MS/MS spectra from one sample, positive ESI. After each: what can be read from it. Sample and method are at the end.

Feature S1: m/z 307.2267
major [above 20% of base peak]: 55.0552 [C4H7+], 67.0551 [C5H7+], 79.0549 [C6H7+], 81.0706 [C6H9+], 91.0549 [C7H7+], 93.0706 [C7H9+], 97.0654 [C6H9O+], 105.0704 [C8H9+], 107.0860 [C8H11+], 203.1280, 275.2008 [C18H27O2+], 307.2268 [precursor] | moderate [5-20%]: 125.0965 [C8H13O+], 133.1013 [C10H13+]
Result: Tentatively the lipid FA 18:4;O methyl ester (C19H30O3, [M+H]+). Estimated probability 0.50. Energy setting: 27.5.

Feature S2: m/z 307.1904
major [above 20% of base peak]: 55.0551 [C4H7+], 67.0551 [C5H7+], 79.0549 [C6H7+], 81.0706 [C6H9+], 83.0498 [C5H7O+], 91.0548 [C7H7+], 93.0705 [C7H9+], 95.0861 [C7H11+], 105.0703 [C8H9+], 111.0444 [C6H7O2+], 177.1276 [C12H17O+], 271.1694 [C18H23O2+], 289.1799 [C18H25O3+], 307.1912 [precursor]
Result: Tentatively the lipid FA 18:5;O2 (C18H26O4, [M+H]+). Estimated probability 0.51. Energy setting: 27.5.

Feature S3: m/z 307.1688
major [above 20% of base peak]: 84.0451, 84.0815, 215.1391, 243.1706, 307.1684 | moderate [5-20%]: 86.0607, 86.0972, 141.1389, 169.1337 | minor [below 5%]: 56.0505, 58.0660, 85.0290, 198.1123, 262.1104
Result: Tentative formulas, best first: C13H27N2O4S+ 0.60. Top candidate: [M+H]+ of C13H26N2O4S. Assuming C13H27N2O4S+: fragments: 243.1706 C12H23N2O3+, 215.1391 C10H19N2O3+, 169.1337 C9H17N2O+, 141.1389 C8H17N2+, 86.0972 C5H12N+, 86.0607 C4H8NO+, 84.0815 C5H10N+, 84.0451 C4H6NO+. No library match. Energy setting: 27.5.

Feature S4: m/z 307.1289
major [above 20% of base peak]: 307.1288 [precursor] | moderate [5-20%]: 178.0863 [C10H12NO2+], 202.0863 [C12H12NO2+], 247.1077 [C13H15N2O3+], 265.1184 [C13H17N2O4+], 289.1182 | minor [below 5%]: 174.0913 [C11H12NO+], 188.0706 [C11H10NO2+], 201.1033 [C12H13N2O+], 205.0972 [C11H13N2O2+], 219.1127 [C12H15N2O2+], 229.0975 [C13H13N2O2+], 230.0809 [C13H12NO3+], 244.0968 [C14H14NO3+]
Result: Composition C15H19N2O5+; not identified further. Estimated probability 0.98. Energy setting: 27.5.

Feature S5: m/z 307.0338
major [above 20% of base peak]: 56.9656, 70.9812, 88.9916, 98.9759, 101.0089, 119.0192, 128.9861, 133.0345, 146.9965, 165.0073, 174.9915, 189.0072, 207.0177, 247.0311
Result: Losses from the precursor: C5H8O4 to 174.9915. No confident formula. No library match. Energy setting: 27.5.

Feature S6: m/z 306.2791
major [above 20% of base peak]: 306.2791 [precursor] | moderate [5-20%]: 55.0551 [C4H7+], 67.0551 [C5H7+], 69.0707 [C5H9+], 81.0706 [C6H9+], 95.0861 [C7H11+], 98.0606 [C5H8NO+] | minor [below 5%]: 79.0549 [C6H7+], 83.0863 [C6H11+], 91.0548 [C7H7+], 93.0705 [C7H9+], 105.0704 [C8H9+], 109.1016 [C8H13+], 275.2006
Result: Likely formula C20H35NO ([M+H]+, ion C20H36NO+). Estimated probability 0.72. Energy setting: 27.5.
Possible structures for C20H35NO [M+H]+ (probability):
2-[(8Z,11Z)-heptadeca-8,11-dienyl]-4,5-dihydro-1,3-oxazole, CCCCCC=CCC=CCCCCCCCC1=NCCO1 0.49
none of these 0.51

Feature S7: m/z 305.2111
major [above 20% of base peak]: 67.0551 [C5H7+], 81.0705 [C6H9+], 93.0705 [C7H9+], 224.0805 | moderate [5-20%]: 79.0549 [C6H7+], 91.0548 [C7H7+], 95.0860 [C7H11+], 109.1016 [C8H13+], 119.0859 [C9H11+], 121.1015 [C9H13+], 149.0123, 156.0361, 229.0746, 305.2111 [precursor]
Result: Composition C19H29O3+; not identified further. Estimated probability 0.99. Energy setting: 27.5.

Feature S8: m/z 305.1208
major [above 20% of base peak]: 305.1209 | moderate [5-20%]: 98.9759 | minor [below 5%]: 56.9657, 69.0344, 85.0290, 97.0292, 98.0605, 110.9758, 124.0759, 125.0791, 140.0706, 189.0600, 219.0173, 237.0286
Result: Fragments with one fitting formula: 140.0706 C7H10NO2+, 124.0759 C7H10NO+, 98.0605 C5H8NO+, 97.0292 C5H5O2+, 85.0290 C4H5O2+. No confident formula. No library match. Energy setting: 27.5.

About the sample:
Source given for the study: Boehmeria nivea
Mass spectrometer: Q Exactive
Data set: Reference metabolome of Boehmeria nivea, several tissues, redundant spectra removed
